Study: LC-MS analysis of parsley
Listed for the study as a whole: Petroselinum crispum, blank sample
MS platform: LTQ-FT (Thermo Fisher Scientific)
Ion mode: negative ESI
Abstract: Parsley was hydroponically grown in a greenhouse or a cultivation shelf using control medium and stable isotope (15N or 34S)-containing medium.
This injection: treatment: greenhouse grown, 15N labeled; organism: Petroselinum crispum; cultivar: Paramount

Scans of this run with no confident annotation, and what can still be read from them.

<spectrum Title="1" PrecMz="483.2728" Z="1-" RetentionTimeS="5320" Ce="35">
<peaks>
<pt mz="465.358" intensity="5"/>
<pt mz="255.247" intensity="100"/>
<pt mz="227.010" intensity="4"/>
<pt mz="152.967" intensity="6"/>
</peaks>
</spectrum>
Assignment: Tentative composition C22H44O9P-. Some main peaks are unassigned, so the spectrum may be mixed.

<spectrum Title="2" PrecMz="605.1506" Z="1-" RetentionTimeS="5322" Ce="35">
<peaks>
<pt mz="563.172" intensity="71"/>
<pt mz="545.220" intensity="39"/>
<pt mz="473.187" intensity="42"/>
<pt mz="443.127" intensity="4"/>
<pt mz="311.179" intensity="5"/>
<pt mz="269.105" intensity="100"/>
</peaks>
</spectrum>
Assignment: Tentative composition C28H29O15-. A better scan would help confirm this. Some main peaks are unassigned, so the spectrum may be mixed.

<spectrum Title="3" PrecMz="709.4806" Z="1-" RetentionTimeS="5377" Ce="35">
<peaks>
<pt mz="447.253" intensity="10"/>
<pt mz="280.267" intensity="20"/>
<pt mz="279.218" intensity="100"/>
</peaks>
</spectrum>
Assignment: Tentative composition C40H70O8P-. Confidence 0.80.
Peaks: 447.253 C22H40O7P-; 279.218 C14H31O5-

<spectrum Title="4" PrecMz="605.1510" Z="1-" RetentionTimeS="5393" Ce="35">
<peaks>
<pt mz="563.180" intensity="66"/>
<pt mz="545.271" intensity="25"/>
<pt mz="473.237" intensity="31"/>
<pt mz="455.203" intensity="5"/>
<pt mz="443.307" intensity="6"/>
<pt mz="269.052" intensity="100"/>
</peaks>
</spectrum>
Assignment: Ion C28H29O15-, likely [M-H]- of C28H30O15; structure open. Some main peaks are unassigned, so the spectrum may be mixed.

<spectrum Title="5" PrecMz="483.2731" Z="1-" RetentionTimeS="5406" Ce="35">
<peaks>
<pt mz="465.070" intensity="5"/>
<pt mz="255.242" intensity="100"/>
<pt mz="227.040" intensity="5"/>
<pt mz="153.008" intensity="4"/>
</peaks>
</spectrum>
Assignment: Tentative composition C22H44O9P-. A better scan would help confirm this. Some main peaks are unassigned, so the spectrum may be mixed.

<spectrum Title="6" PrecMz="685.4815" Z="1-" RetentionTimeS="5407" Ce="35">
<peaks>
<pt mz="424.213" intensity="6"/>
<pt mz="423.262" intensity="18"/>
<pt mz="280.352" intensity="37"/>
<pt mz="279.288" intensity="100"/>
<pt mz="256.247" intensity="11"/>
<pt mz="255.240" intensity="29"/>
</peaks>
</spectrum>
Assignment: Composition C38H70O8P-; not identified further. A better scan would help confirm this. Some main peaks are unassigned, so the spectrum may be mixed.

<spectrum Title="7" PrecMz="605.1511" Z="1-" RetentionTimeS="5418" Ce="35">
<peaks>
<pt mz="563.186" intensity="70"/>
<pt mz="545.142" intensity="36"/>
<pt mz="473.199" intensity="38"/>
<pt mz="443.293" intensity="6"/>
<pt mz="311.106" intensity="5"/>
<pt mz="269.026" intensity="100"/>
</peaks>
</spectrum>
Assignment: Tentative composition C28H29O15-. A better scan would help confirm this. Some main peaks are unassigned, so the spectrum may be mixed.

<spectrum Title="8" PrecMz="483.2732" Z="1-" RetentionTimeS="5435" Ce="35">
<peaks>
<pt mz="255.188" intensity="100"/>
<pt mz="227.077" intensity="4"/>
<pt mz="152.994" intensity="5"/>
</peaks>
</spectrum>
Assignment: Tentative composition C22H44O9P-. Confidence 0.73.

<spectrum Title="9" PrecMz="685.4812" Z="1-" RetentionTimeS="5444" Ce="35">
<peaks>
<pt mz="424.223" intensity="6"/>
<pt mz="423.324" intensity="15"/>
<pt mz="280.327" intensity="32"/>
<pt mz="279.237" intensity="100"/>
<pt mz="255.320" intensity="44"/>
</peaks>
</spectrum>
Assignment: Tentative composition C38H70O8P-. Some main peaks are unassigned, so the spectrum may be mixed.

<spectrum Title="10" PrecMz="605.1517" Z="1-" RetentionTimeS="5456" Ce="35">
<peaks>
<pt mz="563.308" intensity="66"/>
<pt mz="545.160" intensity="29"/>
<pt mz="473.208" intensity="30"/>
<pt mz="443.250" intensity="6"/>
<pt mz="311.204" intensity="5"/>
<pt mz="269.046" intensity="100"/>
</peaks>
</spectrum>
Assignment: Tentative composition C28H29O15-. A better scan would help confirm this. Some main peaks are unassigned, so the spectrum may be mixed.

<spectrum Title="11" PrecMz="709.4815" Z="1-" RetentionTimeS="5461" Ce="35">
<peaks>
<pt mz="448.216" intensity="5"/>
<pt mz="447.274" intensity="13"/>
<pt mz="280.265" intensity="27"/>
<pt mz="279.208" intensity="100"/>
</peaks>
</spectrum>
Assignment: [M-H]- of C40H71O8P; probably CCCCCC=CCC=CCCCCCCCC(=O)OCC(COP(=O)(O)OC)OC(=O)CCCCCCCC=CCC=CCCCCC or a near isomer. A better scan would help confirm this. Confidence 0.70.
Peaks: 279.208 C14H32O3P-
Chance of each structure for C40H71O8P [M-H]-: 0.10 CCCCC=CCC=CCCCCCCCC(=O)OCC(COP(=O)(O)OCC)OC(=O)CCCCCCCC=CCC=CCCCCC; 0.05 CCCCCC=CCC=CCCCCCCCC(=O)OCC(COP(=O)(O)OC)OC(=O)CCCCCCCC=CCC=CCCCCC; 0.85 something else

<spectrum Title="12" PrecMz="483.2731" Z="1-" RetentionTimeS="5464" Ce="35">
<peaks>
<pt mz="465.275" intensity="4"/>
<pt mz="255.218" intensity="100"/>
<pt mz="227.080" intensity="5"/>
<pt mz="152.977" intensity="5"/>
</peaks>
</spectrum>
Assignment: Tentative composition C22H44O9P-. A better scan would help confirm this. Some main peaks are unassigned, so the spectrum may be mixed.

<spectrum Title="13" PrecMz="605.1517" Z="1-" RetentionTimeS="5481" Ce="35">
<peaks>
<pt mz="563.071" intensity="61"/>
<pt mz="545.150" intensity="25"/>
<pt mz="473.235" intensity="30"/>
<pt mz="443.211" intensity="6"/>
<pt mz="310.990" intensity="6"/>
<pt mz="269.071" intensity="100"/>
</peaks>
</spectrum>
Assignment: Tentative composition C28H29O15-. Some main peaks are unassigned, so the spectrum may be mixed.

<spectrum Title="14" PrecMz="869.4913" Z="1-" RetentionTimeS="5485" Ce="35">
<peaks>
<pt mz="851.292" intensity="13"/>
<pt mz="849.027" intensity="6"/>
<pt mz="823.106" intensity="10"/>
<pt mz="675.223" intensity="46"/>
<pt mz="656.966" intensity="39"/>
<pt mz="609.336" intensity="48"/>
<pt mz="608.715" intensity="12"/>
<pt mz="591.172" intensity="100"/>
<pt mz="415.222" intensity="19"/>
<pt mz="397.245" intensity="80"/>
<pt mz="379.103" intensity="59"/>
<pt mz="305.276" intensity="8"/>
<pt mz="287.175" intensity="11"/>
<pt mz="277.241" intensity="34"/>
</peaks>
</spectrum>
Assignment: Tentative composition C45H73O16-. A better scan would help confirm this.

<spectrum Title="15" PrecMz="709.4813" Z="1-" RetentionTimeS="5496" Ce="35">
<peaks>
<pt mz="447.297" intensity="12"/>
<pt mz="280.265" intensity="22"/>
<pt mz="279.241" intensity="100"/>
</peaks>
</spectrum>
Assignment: Tentative composition C40H70O8P-. A better scan would help confirm this. Some main peaks are unassigned, so the spectrum may be mixed.

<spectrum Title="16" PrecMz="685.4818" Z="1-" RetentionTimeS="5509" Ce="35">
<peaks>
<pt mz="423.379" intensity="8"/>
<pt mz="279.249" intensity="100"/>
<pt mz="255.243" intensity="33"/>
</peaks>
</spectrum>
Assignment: Tentative composition C38H70O8P-. Another ion of the same compound would help confirm this. Some main peaks are unassigned, so the spectrum may be mixed.

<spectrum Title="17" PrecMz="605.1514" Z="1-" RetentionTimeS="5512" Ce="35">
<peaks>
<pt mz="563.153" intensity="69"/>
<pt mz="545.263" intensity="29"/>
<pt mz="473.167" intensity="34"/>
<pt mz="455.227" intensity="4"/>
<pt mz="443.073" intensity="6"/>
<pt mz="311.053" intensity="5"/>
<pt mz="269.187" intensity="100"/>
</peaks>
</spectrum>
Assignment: Tentative composition C28H29O15-. A better scan would help confirm this. Some main peaks are unassigned, so the spectrum may be mixed.

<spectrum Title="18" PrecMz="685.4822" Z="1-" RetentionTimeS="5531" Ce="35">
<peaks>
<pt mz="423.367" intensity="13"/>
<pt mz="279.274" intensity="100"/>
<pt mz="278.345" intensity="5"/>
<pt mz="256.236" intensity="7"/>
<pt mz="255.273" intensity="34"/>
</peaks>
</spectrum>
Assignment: Tentative composition C38H70O8P-. A better scan would help confirm this. Some main peaks are unassigned, so the spectrum may be mixed.

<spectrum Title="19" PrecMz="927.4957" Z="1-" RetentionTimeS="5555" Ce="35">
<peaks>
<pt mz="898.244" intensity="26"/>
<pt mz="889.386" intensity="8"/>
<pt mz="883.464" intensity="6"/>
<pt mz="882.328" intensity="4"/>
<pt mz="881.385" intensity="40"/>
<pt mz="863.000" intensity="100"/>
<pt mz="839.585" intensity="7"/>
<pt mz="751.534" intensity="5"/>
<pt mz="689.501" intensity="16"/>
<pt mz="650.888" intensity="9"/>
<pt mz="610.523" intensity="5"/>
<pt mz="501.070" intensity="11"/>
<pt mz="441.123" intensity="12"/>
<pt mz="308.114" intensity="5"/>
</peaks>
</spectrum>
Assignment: Tentative composition C47H75O18-. A better scan would help confirm this. Some main peaks are unassigned, so the spectrum may be mixed.

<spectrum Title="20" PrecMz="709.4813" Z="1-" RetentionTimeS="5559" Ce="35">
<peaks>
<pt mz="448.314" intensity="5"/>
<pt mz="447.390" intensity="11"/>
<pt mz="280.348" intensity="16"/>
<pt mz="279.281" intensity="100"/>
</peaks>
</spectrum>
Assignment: Tentative composition C40H70O8P-. A better scan would help confirm this. Some main peaks are unassigned, so the spectrum may be mixed.

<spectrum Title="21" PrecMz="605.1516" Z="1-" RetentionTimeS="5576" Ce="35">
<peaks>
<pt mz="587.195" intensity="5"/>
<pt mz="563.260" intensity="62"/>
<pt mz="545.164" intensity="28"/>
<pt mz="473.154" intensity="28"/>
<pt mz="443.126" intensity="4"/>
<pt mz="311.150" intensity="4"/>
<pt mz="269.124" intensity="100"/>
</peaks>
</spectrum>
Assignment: Tentative composition C28H29O15-. A better scan would help confirm this.

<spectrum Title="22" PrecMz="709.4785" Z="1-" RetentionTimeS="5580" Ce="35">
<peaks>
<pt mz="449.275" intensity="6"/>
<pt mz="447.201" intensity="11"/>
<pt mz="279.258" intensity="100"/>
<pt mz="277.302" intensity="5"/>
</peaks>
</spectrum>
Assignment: Tentative composition C40H70O8P-. A better scan would help confirm this. Some main peaks are unassigned, so the spectrum may be mixed.

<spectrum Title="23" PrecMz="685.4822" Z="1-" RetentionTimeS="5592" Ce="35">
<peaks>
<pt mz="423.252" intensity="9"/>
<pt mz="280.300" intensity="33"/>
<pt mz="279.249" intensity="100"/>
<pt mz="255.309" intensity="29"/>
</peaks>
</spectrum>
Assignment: Tentative composition C38H70O8P-. A better scan would help confirm this.

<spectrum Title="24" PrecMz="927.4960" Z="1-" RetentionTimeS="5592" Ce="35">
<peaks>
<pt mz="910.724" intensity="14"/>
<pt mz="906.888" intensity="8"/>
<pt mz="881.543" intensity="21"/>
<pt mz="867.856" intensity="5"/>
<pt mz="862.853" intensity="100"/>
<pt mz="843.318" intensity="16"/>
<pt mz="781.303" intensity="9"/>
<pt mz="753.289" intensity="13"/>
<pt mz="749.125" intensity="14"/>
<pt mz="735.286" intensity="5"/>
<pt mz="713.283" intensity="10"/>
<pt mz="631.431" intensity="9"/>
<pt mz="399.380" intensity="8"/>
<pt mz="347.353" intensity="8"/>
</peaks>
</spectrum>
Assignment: Tentative composition C47H75O18-. A better scan would help confirm this. Some main peaks are unassigned, so the spectrum may be mixed.

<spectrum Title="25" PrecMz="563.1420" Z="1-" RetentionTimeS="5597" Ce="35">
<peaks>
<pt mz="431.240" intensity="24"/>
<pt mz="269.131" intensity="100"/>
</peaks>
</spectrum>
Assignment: Composition C26H27O14-; not identified further. A better scan would help confirm this. Some main peaks are unassigned, so the spectrum may be mixed.

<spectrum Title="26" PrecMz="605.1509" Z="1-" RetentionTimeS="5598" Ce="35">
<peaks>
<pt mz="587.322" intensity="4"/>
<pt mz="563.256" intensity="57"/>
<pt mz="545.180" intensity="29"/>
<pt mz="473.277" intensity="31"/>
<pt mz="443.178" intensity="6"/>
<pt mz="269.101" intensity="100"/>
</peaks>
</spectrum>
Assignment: Composition C28H29O15-; not identified further. A better scan would help confirm this. Some main peaks are unassigned, so the spectrum may be mixed.

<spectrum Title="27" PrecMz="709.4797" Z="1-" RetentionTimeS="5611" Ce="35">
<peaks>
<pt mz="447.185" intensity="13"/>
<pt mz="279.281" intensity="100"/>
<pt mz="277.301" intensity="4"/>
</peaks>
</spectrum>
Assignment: Tentative composition C40H70O8P-. A better scan would help confirm this. Some main peaks are unassigned, so the spectrum may be mixed.

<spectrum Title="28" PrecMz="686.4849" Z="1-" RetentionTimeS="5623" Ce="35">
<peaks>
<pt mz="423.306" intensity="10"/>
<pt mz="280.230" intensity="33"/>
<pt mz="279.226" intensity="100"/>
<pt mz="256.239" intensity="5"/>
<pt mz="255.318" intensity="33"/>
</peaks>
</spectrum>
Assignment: Tentative composition C38H70O8P-. The selected precursor is its M+1 isotope peak.

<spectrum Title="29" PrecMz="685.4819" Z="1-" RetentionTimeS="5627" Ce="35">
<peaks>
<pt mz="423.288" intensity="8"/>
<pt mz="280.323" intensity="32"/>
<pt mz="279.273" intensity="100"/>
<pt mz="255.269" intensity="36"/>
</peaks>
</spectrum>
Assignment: Tentative composition C38H70O8P-. A better scan would help confirm this. Some main peaks are unassigned, so the spectrum may be mixed.
